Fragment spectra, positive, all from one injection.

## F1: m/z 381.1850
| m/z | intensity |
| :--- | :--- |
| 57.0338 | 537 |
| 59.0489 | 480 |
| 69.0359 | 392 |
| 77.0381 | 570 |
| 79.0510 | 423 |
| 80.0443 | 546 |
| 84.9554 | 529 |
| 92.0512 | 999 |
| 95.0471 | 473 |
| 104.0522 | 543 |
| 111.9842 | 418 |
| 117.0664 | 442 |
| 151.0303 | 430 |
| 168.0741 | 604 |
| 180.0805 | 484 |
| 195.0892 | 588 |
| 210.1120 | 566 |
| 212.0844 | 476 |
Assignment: Small ions: 59.0489 C3H7O+, 57.0338 C3H5O+. Retention time: 98 s.

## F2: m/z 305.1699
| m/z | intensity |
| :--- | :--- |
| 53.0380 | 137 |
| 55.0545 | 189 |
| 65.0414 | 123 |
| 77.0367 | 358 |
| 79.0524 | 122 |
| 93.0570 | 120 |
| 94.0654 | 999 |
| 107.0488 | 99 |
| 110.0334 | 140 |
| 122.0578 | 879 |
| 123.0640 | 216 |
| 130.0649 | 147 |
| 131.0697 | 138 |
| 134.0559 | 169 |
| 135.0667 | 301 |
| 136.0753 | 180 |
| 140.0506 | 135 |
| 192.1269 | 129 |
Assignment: Formula candidates: C13H25N2O6+ (93% of fragment height). Small ions: 130.0649 C9H8N+, 110.0334 C4H4N3O+, 94.0654 C6H8N+, 55.0545 C4H7+. Retention time: 98 s.

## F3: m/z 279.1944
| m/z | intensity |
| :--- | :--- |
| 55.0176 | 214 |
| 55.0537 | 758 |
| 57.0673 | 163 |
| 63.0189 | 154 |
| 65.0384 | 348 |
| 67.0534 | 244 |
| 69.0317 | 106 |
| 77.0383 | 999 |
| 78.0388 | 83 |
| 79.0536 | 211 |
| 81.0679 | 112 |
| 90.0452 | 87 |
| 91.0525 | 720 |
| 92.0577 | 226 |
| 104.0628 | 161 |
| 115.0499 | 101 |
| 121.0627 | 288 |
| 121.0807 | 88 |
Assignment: C17H27O3+; most likely C17H26O3 as [M+H]+. No structure assigned. (p = 0.80). Retention time: 149 s.
Ranked candidates for C17H26O3 [M+H]+: Panaxytriol, C=CC(O)C#CC#CCC(O)C(O)CCCCCCC: 34%; not listed: 66%
Annotated peaks: 91.0525 C7H7+ (C10H20O3 lost); 79.0536 C6H7+; 77.0383 C6H5+; 69.0317 C4H5O+; 67.0534 C5H7+; 65.0384 C5H5+; 55.0537 C4H7+; 55.0176 C3H3O+

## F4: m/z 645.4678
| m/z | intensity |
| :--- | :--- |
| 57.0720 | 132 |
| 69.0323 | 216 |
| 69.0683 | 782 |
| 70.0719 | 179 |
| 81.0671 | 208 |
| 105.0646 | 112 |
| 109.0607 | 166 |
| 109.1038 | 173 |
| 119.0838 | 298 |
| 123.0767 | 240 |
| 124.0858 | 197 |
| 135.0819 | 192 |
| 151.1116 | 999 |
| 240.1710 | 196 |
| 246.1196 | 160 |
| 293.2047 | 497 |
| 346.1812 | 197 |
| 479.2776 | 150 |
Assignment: Small ions: 105.0646 C3H9N2O2+, 69.0683 C5H9+. Retention time: 198 s.

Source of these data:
Species: Antarctic bacteria
MS platform: Agilent QTOF
Run details: medium: IMA
Data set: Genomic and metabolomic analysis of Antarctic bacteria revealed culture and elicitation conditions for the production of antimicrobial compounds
